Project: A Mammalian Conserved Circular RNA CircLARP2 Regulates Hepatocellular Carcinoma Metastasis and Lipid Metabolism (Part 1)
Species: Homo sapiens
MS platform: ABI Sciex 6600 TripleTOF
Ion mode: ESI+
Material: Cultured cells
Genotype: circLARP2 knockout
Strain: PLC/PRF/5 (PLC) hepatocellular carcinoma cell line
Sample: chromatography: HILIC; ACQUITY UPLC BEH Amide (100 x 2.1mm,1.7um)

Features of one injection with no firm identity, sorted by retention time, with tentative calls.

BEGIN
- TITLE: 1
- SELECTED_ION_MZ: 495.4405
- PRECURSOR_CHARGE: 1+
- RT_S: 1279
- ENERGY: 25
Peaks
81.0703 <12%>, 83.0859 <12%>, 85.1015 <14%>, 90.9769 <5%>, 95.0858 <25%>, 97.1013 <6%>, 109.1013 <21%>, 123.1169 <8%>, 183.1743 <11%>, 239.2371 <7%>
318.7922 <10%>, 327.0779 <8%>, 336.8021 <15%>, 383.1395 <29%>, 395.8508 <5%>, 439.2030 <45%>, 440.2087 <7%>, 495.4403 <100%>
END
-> By mass alone: 123.1169 C9H15+, 109.1013 C8H13+, 97.1013 C7H13+, 95.0858 C7H11+, 85.1015 C6H13+, 83.0859 C6H11+, 81.0703 C6H9+.

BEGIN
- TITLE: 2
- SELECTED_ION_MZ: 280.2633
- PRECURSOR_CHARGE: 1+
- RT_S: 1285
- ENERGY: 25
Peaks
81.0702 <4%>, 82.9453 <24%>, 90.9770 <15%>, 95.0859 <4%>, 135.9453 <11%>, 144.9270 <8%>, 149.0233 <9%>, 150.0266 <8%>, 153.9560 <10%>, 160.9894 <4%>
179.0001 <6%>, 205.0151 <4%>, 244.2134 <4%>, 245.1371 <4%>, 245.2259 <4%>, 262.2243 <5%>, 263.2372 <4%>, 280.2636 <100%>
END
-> By mass alone: 95.0859 C7H11+, 81.0702 C6H9+. The spectrum may be mixed.

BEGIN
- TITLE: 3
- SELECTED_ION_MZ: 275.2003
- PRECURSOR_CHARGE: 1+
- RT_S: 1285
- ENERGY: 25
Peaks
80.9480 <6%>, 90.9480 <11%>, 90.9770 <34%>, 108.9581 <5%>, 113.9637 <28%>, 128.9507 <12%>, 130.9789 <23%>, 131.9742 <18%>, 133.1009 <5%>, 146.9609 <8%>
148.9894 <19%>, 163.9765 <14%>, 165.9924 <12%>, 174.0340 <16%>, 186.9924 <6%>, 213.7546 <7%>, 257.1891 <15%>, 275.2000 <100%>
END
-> Composition C18H27O2+; not identified further. This scan alone may not settle the call. The spectrum may be mixed.

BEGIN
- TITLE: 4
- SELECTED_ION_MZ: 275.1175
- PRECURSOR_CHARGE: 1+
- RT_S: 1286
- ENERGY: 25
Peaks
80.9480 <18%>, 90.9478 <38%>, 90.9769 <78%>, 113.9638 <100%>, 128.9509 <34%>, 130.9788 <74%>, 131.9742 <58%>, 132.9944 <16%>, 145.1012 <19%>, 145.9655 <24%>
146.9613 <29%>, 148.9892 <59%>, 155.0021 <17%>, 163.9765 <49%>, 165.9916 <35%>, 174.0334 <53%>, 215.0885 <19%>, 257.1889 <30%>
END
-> Likely iron adduct ion: FeC11H25NO3+. The spectrum may be mixed.

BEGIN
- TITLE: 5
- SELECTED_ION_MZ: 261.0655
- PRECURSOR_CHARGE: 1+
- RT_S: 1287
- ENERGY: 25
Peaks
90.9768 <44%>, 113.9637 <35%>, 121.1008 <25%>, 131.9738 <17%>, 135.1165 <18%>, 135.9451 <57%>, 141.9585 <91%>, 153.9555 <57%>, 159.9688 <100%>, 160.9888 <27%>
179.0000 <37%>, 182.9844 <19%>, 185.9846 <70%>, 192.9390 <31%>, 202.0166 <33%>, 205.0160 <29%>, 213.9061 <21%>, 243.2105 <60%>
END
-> Likely iron adduct ion: FeC9H19NO4+.

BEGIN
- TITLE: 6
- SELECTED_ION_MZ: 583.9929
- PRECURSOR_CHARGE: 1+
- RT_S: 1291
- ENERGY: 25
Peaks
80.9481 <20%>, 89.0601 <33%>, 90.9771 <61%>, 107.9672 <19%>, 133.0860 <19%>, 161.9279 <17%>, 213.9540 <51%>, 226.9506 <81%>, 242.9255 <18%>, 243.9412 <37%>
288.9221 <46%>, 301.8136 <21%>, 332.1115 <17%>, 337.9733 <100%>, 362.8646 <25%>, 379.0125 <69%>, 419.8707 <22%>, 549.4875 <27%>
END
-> Likely inorganic or metal-containing ion.

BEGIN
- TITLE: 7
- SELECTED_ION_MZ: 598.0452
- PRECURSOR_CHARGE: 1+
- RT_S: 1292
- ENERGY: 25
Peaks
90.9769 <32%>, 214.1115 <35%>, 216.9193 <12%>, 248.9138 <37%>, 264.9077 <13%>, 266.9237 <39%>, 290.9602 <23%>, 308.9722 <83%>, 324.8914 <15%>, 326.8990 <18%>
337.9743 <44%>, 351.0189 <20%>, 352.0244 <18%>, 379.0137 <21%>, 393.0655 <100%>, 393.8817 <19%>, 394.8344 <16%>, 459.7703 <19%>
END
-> Likely inorganic or metal-containing ion.

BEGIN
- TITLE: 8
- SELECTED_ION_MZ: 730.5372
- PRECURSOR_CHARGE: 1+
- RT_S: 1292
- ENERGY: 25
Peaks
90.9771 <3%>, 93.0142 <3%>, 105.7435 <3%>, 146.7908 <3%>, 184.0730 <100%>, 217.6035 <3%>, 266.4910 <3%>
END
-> C40H77NO8P+; most likely C40H76NO8P as [M+H]+. No structure assigned. Class: Glycerophospholipids.
Fragment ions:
184.0730: C5H15NO4P+

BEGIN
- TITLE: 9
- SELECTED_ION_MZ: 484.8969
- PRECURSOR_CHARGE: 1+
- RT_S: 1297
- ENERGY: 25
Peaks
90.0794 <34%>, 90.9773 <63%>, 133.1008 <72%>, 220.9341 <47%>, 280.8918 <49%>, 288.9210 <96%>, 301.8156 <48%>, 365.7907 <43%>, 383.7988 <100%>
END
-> Likely inorganic or metal-containing ion.

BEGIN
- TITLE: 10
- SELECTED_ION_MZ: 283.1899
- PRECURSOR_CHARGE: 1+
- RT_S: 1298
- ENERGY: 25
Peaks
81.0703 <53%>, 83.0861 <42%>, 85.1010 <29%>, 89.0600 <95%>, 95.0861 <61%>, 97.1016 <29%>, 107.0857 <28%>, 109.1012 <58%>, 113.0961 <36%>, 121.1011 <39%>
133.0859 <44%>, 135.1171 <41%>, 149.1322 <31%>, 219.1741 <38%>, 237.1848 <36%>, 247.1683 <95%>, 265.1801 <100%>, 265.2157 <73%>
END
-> C16H27O4+; most likely C16H26O4 as [M+H]+. No structure assigned. The spectrum may be mixed.
Fragment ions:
81.0703: C6H9+
83.0861: C6H11+
85.1010: C6H13+ (C10H14O4 lost)
95.0861: C7H11+ (C9H16O4 lost)
97.1016: C7H13+ (C9H14O4 lost)
107.0857: C8H11+ (C8H16O4 lost)
109.1012: C8H13+ (C8H14O4 lost)
113.0961: C7H13O+ (C9H14O3 lost)
121.1011: C9H13+ (C7H14O4 lost)
135.1171: C10H15+ (C6H12O4 lost)
149.1322: C11H17+ (C5H10O4 lost)
219.1741: C15H23O+ (CH2O2 + H2O lost)
237.1848: C15H25O2+ (CH2O2 lost)
265.1801: C16H25O3+ (H2O lost)

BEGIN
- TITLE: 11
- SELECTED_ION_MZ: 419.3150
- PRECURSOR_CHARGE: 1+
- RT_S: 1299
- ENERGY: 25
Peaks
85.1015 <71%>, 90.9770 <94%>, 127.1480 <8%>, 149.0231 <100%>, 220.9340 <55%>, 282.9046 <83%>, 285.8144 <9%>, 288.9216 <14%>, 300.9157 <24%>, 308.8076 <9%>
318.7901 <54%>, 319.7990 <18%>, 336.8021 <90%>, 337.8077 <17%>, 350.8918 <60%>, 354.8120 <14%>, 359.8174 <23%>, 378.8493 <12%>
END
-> C26H43O4+; most likely C26H42O4 as [M+H]+. No structure assigned. Much of the strong signal is not assigned to this ion. The spectrum may be mixed.

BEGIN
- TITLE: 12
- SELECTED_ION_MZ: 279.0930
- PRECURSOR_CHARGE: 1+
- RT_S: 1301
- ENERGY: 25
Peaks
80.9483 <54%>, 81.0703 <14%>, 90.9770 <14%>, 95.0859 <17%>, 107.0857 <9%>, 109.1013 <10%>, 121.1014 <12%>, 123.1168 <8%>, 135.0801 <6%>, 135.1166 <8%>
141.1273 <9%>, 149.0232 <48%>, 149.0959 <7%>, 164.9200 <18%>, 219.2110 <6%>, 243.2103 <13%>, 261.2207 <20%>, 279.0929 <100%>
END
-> No confident match or formula. The spectrum may be mixed.

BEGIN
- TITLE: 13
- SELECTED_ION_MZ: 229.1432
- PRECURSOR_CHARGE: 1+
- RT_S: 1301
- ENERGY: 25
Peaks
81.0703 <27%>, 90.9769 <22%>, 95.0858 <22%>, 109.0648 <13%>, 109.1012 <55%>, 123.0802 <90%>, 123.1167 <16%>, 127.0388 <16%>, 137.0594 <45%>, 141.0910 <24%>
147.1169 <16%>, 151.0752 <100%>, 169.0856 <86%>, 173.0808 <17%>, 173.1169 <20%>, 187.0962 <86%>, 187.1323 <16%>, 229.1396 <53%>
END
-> Neutral losses: C3H6 to 187.0962. Formula candidates: C12H21O4+, score 0.76. If right, neutral C12H20O4, [M+H]+. Under C12H21O4+: fragment formulas: 187.1323 C10H19O3+, 187.0962 C9H15O4+, 173.1169 C9H17O3+, 173.0808 C8H13O4+, 169.0856 C9H13O3+, 151.0752 C9H11O2+, 147.1169 C11H15+, 141.0910 C8H13O2+, 127.0388 C6H7O3+, 123.1167 C9H15+, 123.0802 C8H11O+, 109.1012 C8H13+, 109.0648 C7H9O+, 95.0858 C7H11+, 81.0703 C6H9+. The spectrum may be mixed.

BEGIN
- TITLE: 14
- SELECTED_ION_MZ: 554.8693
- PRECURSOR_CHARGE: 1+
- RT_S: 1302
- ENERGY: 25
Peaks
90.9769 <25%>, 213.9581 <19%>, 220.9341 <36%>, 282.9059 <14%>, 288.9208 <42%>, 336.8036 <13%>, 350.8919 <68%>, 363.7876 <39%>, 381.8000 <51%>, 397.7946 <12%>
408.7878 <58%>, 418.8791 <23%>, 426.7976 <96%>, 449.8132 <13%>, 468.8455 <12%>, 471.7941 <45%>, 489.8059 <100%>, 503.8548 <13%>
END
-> Likely inorganic or metal-containing ion.

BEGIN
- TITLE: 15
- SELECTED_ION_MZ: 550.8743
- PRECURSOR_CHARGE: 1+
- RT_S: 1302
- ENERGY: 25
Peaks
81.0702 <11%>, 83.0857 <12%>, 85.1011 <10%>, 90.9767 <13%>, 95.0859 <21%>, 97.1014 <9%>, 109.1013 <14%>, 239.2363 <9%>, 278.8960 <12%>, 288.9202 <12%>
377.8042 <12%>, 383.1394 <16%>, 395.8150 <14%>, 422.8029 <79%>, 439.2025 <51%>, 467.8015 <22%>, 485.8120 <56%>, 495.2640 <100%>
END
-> By mass alone: 109.1013 C8H13+, 97.1014 C7H13+, 95.0859 C7H11+, 85.1011 C6H13+, 83.0857 C6H11+, 81.0702 C6H9+.

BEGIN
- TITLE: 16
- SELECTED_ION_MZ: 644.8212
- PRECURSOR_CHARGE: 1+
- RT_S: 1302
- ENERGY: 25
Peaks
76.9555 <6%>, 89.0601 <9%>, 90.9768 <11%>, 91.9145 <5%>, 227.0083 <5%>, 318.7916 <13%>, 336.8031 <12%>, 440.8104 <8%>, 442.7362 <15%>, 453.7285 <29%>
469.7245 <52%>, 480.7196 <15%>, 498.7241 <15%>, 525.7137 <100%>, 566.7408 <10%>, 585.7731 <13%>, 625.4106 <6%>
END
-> Likely inorganic or metal-containing ion.

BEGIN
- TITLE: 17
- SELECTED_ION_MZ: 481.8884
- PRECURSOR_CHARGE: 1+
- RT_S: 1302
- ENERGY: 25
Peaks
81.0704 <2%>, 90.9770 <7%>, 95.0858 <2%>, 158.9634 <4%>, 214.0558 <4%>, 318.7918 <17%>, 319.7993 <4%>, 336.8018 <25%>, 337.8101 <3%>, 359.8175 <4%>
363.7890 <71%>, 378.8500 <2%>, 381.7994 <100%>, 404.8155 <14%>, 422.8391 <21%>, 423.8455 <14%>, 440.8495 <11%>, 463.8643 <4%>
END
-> Likely inorganic or metal-containing ion.

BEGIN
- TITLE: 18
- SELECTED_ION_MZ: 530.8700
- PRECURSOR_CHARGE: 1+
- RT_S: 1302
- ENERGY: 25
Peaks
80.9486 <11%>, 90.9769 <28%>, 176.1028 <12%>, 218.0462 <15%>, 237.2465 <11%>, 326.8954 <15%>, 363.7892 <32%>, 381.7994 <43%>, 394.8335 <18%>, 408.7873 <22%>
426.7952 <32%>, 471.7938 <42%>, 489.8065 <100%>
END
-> Likely inorganic or metal-containing ion.

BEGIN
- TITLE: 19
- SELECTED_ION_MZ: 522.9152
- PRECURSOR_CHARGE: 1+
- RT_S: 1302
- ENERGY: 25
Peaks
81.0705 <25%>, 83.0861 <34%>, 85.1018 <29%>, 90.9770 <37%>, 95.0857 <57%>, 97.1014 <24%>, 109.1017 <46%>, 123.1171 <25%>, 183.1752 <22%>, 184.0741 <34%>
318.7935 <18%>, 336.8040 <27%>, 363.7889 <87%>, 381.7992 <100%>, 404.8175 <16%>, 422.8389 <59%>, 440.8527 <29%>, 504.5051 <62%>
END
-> By mass alone: 123.1171 C9H15+, 109.1017 C8H13+, 97.1014 C7H13+, 95.0857 C7H11+, 85.1018 C6H13+, 83.0861 C6H11+, 81.0705 C6H9+.

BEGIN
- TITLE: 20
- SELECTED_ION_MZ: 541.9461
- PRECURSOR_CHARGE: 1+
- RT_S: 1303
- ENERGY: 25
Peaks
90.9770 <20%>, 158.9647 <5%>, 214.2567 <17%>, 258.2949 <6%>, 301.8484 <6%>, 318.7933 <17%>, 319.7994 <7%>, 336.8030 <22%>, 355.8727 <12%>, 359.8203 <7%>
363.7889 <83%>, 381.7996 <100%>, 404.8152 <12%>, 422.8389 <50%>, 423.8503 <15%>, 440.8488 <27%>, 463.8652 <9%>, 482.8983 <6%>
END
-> Likely inorganic or metal-containing ion.

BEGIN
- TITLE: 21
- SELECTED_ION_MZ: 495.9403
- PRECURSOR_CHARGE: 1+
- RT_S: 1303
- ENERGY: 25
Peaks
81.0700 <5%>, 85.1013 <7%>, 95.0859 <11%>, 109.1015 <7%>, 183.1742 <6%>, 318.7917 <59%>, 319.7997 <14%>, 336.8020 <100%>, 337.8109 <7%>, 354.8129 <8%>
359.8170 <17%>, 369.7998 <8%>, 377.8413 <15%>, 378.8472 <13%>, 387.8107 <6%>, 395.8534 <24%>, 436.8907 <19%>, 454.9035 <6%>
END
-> Likely inorganic or metal-containing ion.

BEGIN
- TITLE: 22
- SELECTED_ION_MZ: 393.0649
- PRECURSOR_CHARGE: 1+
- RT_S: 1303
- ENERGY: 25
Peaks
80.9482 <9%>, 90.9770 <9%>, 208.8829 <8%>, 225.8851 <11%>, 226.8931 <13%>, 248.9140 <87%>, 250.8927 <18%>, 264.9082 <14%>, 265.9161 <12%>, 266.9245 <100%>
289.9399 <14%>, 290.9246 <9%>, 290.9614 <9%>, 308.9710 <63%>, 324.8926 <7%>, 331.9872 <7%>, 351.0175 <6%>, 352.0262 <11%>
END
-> Likely inorganic or metal-containing ion.

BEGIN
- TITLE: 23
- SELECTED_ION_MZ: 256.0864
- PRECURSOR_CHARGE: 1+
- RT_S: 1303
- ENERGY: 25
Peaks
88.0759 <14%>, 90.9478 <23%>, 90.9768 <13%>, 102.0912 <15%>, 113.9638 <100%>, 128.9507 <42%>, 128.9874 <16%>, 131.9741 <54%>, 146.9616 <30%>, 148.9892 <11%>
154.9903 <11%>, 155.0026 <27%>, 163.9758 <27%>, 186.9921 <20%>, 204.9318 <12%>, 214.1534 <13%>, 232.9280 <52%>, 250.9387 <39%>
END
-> Likely iron adduct ion: FeC10H20N2O2+.

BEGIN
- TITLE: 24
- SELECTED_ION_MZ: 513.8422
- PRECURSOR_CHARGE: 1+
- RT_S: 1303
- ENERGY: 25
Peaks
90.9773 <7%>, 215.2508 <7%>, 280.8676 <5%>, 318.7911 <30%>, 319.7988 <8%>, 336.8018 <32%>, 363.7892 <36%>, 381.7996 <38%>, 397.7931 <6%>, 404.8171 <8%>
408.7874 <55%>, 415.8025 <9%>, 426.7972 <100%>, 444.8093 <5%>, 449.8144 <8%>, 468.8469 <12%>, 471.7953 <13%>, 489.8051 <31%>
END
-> Likely inorganic or metal-containing ion.

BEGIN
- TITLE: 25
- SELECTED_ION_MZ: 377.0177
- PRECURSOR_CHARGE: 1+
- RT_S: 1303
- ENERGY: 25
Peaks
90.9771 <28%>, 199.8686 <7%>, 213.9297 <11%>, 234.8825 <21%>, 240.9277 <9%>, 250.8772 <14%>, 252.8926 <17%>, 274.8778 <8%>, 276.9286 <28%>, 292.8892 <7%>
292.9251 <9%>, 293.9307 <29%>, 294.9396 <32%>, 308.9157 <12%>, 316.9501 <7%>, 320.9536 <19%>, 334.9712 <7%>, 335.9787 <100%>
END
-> Likely inorganic or metal-containing ion.
